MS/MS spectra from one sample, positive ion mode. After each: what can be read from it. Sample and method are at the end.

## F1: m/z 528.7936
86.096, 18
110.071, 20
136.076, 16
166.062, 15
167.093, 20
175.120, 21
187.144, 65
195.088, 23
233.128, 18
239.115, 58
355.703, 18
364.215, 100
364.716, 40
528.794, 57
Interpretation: Fragments with one fitting formula: 167.093 C7H11N4O+, 136.076 C8H10NO+, 110.071 C5H8N3+, 86.096 C5H12N+. It comes off at 3.4 min.

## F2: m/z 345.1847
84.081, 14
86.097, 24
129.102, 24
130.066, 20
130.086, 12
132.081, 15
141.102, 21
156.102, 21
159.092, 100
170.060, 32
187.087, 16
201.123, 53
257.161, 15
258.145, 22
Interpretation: Fragments with one fitting formula: 159.092 C10H11N2+, 156.102 C8H14NO2+, 141.102 C7H13N2O+, 132.081 C9H10N+, 130.066 C9H8N+, 129.102 C6H13N2O+, 86.097 C5H12N+, 84.081 C5H10N+. Formula candidates: C16H29N2O4S+, score 0.48. It comes off at 3.4 min.

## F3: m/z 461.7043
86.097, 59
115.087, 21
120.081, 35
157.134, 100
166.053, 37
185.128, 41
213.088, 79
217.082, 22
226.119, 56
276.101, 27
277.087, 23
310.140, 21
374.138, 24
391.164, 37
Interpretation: Fragments with one fitting formula: 157.134 C8H17N2O+, 120.081 C8H10N+, 115.087 C5H11N2O+. It comes off at 3.4 min.

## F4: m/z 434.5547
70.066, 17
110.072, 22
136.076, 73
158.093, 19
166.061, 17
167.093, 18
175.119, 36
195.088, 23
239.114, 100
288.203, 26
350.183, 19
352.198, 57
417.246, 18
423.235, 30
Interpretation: Fragments with one fitting formula: 167.093 C7H11N4O+, 158.093 C6H12N3O2+, 136.076 C8H10NO+, 110.072 C5H8N3+. It comes off at 3.5 min.

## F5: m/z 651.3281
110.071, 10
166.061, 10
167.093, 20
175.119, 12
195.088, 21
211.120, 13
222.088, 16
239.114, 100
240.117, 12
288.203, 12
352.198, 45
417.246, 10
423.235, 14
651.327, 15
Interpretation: Fragments with one fitting formula: 167.093 C7H11N4O+, 110.071 C5H8N3+. It comes off at 3.5 min.

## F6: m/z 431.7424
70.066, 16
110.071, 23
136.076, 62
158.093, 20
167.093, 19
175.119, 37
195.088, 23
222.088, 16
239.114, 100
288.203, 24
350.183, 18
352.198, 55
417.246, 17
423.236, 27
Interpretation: Fragments with one fitting formula: 167.093 C7H11N4O+, 158.093 C6H12N3O2+, 136.076 C8H10NO+, 110.071 C5H8N3+. It comes off at 3.5 min.

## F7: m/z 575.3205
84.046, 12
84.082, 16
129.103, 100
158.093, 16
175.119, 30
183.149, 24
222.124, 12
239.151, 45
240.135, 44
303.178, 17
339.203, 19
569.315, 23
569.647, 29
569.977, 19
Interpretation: Fragments with one fitting formula: 129.103 C6H13N2O+. It comes off at 3.5 min.

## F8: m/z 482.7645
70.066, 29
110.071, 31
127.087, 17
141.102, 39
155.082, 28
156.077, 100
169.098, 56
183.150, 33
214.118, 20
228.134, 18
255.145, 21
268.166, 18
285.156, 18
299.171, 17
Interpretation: Fragments with one fitting formula: 169.098 C8H13N2O2+, 156.077 C6H10N3O2+, 155.082 C7H11N2O2+, 141.102 C7H13N2O+, 127.087 C6H11N2O+, 110.071 C5H8N3+. It comes off at 3.5 min.

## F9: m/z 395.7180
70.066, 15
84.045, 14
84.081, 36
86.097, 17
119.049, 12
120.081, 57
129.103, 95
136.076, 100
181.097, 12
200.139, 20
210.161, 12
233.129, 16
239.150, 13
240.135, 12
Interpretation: Fragments with one fitting formula: 136.076 C8H10NO+, 129.103 C6H13N2O+, 120.081 C8H10N+, 86.097 C5H12N+, 84.081 C5H10N+. It comes off at 3.5 min.

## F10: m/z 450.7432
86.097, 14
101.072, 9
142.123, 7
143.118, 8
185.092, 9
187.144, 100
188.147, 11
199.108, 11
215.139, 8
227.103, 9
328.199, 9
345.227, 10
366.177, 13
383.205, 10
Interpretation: Fragments with one fitting formula: 143.118 C7H15N2O+, 142.123 C8H16NO+, 101.072 C4H9N2O+, 86.097 C5H12N+. It comes off at 3.5 min.

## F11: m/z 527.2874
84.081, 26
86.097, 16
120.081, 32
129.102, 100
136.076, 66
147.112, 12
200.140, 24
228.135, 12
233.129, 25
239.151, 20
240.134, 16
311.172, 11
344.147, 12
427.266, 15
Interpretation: Fragments with one fitting formula: 136.076 C8H10NO+, 129.102 C6H13N2O+, 120.081 C8H10N+, 86.097 C5H12N+, 84.081 C5H10N+. It comes off at 3.5 min.

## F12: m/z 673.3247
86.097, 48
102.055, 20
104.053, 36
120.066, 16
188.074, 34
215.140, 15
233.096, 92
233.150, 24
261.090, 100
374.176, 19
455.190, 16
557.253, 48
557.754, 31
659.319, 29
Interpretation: Fragments with one fitting formula: 120.066 C4H10NO3+, 102.055 C4H8NO2+, 86.097 C5H12N+. It comes off at 3.6 min.

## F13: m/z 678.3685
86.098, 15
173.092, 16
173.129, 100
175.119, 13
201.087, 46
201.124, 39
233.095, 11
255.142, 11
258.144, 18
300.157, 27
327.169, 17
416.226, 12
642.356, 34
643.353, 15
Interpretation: Fragments with one fitting formula: 173.129 C8H17N2O2+. It comes off at 3.6 min.

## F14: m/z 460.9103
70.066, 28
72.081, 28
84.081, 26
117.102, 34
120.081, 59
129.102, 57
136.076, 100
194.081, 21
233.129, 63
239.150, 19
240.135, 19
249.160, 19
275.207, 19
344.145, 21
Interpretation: Fragments with one fitting formula: 136.076 C8H10NO+, 129.102 C6H13N2O+, 120.081 C8H10N+, 117.102 C5H13N2O+, 84.081 C5H10N+, 72.081 C4H10N+. It comes off at 3.6 min.

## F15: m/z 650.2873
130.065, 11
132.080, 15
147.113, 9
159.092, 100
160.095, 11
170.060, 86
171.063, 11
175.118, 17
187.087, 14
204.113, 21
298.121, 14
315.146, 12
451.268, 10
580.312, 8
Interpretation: Fragments with one fitting formula: 159.092 C10H11N2+, 147.113 C6H15N2O2+, 130.065 C9H8N+. It comes off at 3.6 min.

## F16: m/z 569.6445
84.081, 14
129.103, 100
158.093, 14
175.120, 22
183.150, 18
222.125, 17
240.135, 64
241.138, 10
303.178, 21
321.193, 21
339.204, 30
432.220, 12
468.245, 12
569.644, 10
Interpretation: Fragments with one fitting formula: 129.103 C6H13N2O+, 84.081 C5H10N+. It comes off at 3.7 min.

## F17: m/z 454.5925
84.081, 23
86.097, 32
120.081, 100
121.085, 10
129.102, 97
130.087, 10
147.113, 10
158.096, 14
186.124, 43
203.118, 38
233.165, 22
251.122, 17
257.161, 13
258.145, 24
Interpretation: Fragments with one fitting formula: 158.096 C11H12N+, 147.113 C6H15N2O2+, 130.087 C6H12NO2+, 129.102 C6H13N2O+, 120.081 C8H10N+, 86.097 C5H12N+, 84.081 C5H10N+. It comes off at 3.7 min.

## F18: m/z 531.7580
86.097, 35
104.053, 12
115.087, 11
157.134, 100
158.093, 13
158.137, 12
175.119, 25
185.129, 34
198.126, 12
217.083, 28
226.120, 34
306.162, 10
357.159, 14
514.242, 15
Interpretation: Fragments with one fitting formula: 158.093 C6H12N3O2+, 157.134 C8H17N2O+, 115.087 C5H11N2O+, 86.097 C5H12N+. It comes off at 3.7 min.

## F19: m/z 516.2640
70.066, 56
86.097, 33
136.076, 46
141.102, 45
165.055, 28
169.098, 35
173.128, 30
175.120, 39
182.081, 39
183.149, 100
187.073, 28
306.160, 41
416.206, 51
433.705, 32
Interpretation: Fragments with one fitting formula: 141.102 C7H13N2O+, 136.076 C8H10NO+, 86.097 C5H12N+. It comes off at 3.7 min.

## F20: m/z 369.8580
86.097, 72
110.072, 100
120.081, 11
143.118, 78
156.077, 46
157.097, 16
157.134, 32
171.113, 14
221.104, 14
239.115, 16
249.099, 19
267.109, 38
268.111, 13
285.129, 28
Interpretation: Fragments with one fitting formula: 157.134 C8H17N2O+, 157.097 C7H13N2O2+, 156.077 C6H10N3O2+, 143.118 C7H15N2O+, 120.081 C8H10N+, 110.072 C5H8N3+, 86.097 C5H12N+. It comes off at 3.7 min.

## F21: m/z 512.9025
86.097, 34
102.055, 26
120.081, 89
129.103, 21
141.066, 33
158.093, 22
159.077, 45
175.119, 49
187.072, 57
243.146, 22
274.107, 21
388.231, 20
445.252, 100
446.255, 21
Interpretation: Fragments with one fitting formula: 158.093 C6H12N3O2+, 141.066 C6H9N2O2+, 120.081 C8H10N+, 102.055 C4H8NO2+, 86.097 C5H12N+. It comes off at 3.7 min.

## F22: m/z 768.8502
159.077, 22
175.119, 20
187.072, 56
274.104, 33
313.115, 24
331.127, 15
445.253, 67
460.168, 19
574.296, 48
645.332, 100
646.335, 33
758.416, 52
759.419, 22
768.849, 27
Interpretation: Fragments with one fitting formula: 159.077 C6H11N2O3+. It comes off at 3.7 min.

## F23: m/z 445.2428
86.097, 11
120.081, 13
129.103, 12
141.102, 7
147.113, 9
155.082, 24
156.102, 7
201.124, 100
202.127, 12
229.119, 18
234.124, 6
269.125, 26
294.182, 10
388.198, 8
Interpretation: Fragments with one fitting formula: 156.102 C8H14NO2+, 155.082 C7H11N2O2+, 147.113 C6H15N2O2+, 141.102 C7H13N2O+, 129.103 C6H13N2O+, 120.081 C8H10N+, 86.097 C5H12N+. It comes off at 3.8 min.

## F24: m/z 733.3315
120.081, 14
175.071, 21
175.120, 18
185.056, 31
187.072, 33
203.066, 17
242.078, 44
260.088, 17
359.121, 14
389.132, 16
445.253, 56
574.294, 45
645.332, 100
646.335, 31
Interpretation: Fragments with one fitting formula: 120.081 C8H10N+. It comes off at 3.8 min.

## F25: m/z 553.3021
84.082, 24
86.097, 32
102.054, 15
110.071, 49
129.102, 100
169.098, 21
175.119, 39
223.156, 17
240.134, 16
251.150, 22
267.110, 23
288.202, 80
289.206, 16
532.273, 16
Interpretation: Fragments with one fitting formula: 169.098 C8H13N2O2+, 129.102 C6H13N2O+, 110.071 C5H8N3+, 86.097 C5H12N+. It comes off at 3.8 min.

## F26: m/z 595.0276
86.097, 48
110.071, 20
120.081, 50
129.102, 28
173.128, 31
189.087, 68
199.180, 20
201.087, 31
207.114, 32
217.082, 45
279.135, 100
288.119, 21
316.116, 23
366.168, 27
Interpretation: Fragments with one fitting formula: 120.081 C8H10N+, 110.071 C5H8N3+, 86.097 C5H12N+. It comes off at 3.8 min.

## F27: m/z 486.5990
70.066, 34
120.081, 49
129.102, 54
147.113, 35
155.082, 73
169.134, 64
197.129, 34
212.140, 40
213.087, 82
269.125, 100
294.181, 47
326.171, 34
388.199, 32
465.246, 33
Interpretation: Fragments with one fitting formula: 169.134 C9H17N2O+, 155.082 C7H11N2O2+, 147.113 C6H15N2O2+, 129.102 C6H13N2O+, 120.081 C8H10N+. It comes off at 3.8 min.

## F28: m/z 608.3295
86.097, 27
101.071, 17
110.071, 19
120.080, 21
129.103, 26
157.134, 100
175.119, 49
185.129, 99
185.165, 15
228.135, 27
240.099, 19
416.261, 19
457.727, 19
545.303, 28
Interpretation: Fragments with one fitting formula: 157.134 C8H17N2O+, 110.071 C5H8N3+, 101.071 C4H9N2O+, 86.097 C5H12N+. It comes off at 3.9 min.

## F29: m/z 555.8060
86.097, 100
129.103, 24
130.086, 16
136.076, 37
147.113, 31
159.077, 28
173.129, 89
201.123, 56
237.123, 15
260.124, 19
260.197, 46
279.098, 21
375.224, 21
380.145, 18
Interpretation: Fragments with one fitting formula: 173.129 C8H17N2O2+, 159.077 C6H11N2O3+, 147.113 C6H15N2O2+, 136.076 C8H10NO+, 130.086 C6H12NO2+, 129.103 C6H13N2O+, 86.097 C5H12N+. It comes off at 3.9 min.

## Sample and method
Species: Homo sapiens
Mass spectrometer: maXis
Study design: Plasma from people with and without HIV, with and without major depressive disorder (MDD), was analysed to test a low-biomass protocol. Groups cross HIV status, AIDS status and MDD history, with extraction blanks run on two plates.
This injection: material: blood plasma; clinical group: HIV+, Lifetime MDD; mdd onset: After HIV
Study: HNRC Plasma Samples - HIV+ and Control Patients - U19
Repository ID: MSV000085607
